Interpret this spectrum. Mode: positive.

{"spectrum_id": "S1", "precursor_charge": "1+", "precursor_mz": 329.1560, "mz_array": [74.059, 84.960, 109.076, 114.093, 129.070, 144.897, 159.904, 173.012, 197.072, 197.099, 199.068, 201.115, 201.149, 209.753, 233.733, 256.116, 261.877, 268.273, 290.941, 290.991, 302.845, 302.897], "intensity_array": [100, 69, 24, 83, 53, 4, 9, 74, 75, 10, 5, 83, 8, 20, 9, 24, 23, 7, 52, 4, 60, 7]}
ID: No confident match or formula. tR 12.0 min.

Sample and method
Source: Homo sapiens
Instrument: 6540 Q-TOF LC/MS
Material: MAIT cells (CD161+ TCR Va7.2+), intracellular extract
Time: 16 h
Treatment: anti-CD3/CD28 antibodies
Study: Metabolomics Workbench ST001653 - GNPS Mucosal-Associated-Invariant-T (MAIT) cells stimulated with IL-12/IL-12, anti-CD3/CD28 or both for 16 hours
